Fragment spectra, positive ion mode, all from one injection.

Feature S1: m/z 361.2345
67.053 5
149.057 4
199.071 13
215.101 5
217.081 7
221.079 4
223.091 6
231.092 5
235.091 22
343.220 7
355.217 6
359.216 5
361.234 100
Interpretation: Precursor loses H2O to 343.220. Formula candidates: C20H34NaO4+ (score 0.31, explains 73%). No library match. Elutes at 368 s.

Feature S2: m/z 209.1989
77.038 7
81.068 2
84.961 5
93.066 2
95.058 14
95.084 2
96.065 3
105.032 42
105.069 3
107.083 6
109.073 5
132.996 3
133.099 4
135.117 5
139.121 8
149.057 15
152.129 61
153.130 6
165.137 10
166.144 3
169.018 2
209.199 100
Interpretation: Ion C13H25N2+, likely [M+H]+ of C13H24N2; structure open. Class: Azoles. This scan alone may not settle the call. Confidence 0.82. Elutes at 262 s.
Assigned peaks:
- 209.199: C13H25N2+ precursor
- 165.137: C10H17N2+ loss of C3H8
- 139.121: C8H15N2+ loss of C5H10
- 135.117: C10H15+ loss of C3H10N2
- 109.073: C6H9N2+
- 105.069: C8H9+
- 95.058: C5H7N2+
- 81.068: C6H9+
- 77.038: C6H5+
Possible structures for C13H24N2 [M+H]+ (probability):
- 19% 2,5-dipentyl-1H-imidazole, CCCCCc1cnc(CCCCC)[nH]1
- 7% 3,5-dipentyl-1H-pyrazole, CCCCCc1cc(CCCCC)[nH]n1
- 6% 4,5-dipentyl-1H-imidazole, CCCCCc1nc[nH]c1CCCCC
- 68% not listed

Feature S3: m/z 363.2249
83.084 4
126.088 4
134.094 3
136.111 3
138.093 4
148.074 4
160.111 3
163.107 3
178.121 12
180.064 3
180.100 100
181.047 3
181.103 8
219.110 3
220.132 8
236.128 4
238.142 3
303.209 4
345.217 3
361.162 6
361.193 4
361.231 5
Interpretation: Formula candidates: C15H31N4O6+ (score 0.12, explains 75%). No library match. Elutes at 260 s.

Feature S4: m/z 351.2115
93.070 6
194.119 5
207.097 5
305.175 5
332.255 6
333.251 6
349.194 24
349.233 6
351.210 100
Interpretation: Ion formula probably C18H32NaO5+. This scan alone may not settle the call. Elutes at 294 s.

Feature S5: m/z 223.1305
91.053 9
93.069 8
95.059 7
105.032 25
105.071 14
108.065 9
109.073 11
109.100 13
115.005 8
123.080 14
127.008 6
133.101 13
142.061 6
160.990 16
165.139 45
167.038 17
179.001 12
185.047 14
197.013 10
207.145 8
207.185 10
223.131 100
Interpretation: By mass alone: 165.139 C10H17N2+. No confident formula. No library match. Elutes at 207 s.

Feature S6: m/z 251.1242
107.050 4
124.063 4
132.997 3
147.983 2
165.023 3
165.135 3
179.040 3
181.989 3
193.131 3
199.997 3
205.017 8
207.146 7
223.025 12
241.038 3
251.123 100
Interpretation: Ion formula probably C12H20NaO4+. Another ion of the same compound would help confirm this. Elutes at 163 s.

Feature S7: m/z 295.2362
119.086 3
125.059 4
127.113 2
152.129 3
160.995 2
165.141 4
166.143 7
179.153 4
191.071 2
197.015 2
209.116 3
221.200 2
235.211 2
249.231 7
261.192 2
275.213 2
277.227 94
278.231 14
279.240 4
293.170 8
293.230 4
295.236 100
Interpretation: Formula candidates: C17H31N2O2+ (score 0.80, explains 69%). Top candidate: [M+H]+ of C17H30N2O2. Assuming C17H31N2O2+: assigned ions: 277.227 C17H29N2O+, 249.231 C16H29N2+, 179.153 C11H19N2+. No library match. Elutes at 259 s.

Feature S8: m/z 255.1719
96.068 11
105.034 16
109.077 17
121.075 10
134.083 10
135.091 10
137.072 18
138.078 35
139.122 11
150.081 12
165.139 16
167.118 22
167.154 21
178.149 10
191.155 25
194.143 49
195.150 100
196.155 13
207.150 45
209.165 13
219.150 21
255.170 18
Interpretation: Precursor loses 2 H2O to 219.150, CH2O2 to 209.165, C2H4O2 to 195.150, CH2O2 + H2O to 191.155. By mass alone: 167.154 C10H19N2+, 109.077 C6H9N2+. No confident formula. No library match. Elutes at 224 s.

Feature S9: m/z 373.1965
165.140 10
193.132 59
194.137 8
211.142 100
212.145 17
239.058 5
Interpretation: Ion formula probably C17H29N2O7+. Confidence 0.61. Elutes at 109 s.
Assigned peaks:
- 211.142: C11H19N2O2+
- 193.132: C11H17N2O+

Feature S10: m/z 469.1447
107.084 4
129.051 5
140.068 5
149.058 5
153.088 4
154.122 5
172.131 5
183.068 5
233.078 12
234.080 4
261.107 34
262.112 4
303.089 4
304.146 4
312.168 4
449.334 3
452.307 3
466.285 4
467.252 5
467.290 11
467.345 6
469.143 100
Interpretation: Ion formula probably C23H26NaO9+. Another ion of the same compound would help confirm this. Elutes at 307 s.

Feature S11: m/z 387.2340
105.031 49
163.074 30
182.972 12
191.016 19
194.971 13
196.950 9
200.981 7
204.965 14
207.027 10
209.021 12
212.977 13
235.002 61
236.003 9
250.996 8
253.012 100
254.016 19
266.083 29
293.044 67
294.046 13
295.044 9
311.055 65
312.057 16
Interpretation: Probably not a sample metabolite as such: calcium adduct ion, CaC18H39N2O2S+. Confidence 0.51. Elutes at 277 s.

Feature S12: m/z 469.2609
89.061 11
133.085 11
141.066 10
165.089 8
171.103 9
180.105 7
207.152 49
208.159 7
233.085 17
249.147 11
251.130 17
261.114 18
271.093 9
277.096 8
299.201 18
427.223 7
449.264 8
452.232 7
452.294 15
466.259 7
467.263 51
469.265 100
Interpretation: Precursor loses NH3 to 452.232. By mass alone: 89.061 C4H9O2+. Possible markers: 89.061 (polyethylene glycol unit). No confident formula. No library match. Elutes at 249 s.

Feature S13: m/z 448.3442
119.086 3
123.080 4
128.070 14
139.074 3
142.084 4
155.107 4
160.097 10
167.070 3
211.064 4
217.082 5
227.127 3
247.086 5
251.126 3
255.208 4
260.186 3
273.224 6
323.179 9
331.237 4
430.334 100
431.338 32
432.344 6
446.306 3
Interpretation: Ion formula C27H46NO4+; adduct and structure open. Elutes at 254 s.

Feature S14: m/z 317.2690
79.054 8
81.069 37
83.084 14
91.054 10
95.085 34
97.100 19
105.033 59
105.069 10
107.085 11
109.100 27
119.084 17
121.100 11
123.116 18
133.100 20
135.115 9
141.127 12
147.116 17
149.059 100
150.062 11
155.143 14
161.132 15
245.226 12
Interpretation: Ion formula C18H37O4+; adduct and structure open. Class: Fatty Acyls. Confidence 0.98. Elutes at 368 s.
Assigned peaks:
- 245.226: C18H29+ loss of H8O4
- 161.132: C12H17+
- 155.143: C10H19O+
- 147.116: C11H15+
- 141.127: C9H17O+
- 135.115: C10H15+
- 133.100: C10H13+
- 123.116: C9H15+
- 121.100: C9H13+
- 119.084: C9H11+
- 109.100: C8H13+
- 107.085: C8H11+
- 105.069: C8H9+
- 97.100: C7H13+
- 95.085: C7H11+
- 91.054: C7H7+
- 83.084: C6H11+
- 81.069: C6H9+
- 79.054: C6H7+

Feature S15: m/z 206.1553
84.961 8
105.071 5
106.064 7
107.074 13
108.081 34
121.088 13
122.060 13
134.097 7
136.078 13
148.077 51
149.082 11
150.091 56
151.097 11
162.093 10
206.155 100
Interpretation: Precursor loses C4H8 to 150.091. By mass alone: 108.081 C7H10N+. No confident formula. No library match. Elutes at 233 s.

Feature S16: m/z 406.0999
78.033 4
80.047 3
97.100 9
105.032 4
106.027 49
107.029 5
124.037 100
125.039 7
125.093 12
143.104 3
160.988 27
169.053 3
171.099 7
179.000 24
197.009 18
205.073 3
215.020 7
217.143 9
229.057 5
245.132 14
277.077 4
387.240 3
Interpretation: By mass alone: 97.100 C7H13+. Formula candidates: C14H21N3O9P+ (score 0.12, explains 94%). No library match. Elutes at 275 s.

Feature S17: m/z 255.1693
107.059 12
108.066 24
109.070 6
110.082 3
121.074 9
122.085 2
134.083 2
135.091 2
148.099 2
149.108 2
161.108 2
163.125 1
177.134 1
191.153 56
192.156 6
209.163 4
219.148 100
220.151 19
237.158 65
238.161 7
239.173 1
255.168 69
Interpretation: Ion C13H23N2O3+, likely [M+H]+ of C13H22N2O3; structure open. Confidence 0.70. Elutes at 153 s.
Assigned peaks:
- 255.168: C13H23N2O3+ precursor
- 237.158: C13H21N2O2+ loss of H2O
- 219.148: C13H19N2O+ loss of 2 H2O
- 209.163: C12H21N2O+ loss of CH2O2
- 191.153: C12H19N2+ loss of CH2O2 + H2O
- 121.074: C7H9N2+
- 107.059: C6H7N2+
Possible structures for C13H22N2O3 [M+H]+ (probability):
- 11% O=C(O)CCCCCCCCC(O)c1cnc[nH]1 (in silico)
- 89% not listed

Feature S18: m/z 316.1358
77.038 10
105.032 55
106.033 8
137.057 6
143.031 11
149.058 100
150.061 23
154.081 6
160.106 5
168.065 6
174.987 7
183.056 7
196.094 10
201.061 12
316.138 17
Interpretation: Ion C12H23NNaO7+, likely [M+Na]+ of C12H23NO7; structure open. Another ion of the same compound would help confirm this. Confidence 0.88. Elutes at 25 s.
Assigned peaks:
- 316.138: C12H23NNaO7+ precursor
- 168.065: C8H10NO3+
- 154.081: C6H13NNaO2+
- 77.038: C6H5+

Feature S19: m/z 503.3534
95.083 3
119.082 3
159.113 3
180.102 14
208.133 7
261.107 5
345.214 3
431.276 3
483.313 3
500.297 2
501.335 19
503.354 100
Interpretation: Formula candidates: C26H51N2O5S+ (score 0.28, explains 87%). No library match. Elutes at 332 s.

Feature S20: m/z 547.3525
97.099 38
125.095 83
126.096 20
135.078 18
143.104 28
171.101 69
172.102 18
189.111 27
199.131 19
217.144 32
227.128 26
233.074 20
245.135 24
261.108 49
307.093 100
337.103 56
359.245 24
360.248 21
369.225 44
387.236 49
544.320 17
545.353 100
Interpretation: By mass alone: 97.099 C7H13+. No confident formula. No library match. Elutes at 332 s.

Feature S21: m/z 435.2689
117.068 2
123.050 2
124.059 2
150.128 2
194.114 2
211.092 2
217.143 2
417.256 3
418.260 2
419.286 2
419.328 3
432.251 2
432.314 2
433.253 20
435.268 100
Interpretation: Precursor loses H2O to 417.256. By mass alone: 150.128 C10H16N+. Formula candidates: C20H39N2O8+ (score 0.28, explains 74%). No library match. Elutes at 303 s.

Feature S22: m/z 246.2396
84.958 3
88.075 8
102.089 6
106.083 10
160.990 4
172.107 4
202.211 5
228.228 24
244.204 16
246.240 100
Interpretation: Precursor loses H2O to 228.228. By mass alone: 88.075 C4H10NO+. No confident formula. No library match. Elutes at 270 s.

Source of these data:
Organism: Homo sapiens
Mass spectrometer: maXis
Study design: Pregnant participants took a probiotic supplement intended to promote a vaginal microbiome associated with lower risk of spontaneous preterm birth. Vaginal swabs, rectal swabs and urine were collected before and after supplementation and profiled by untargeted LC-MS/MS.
Sample: method: C18 RP-UHPLC, positive, Bruker maXis Impact; material: rectal swab; treatment: before probiotic supplement; clinical group: pregnant
Project: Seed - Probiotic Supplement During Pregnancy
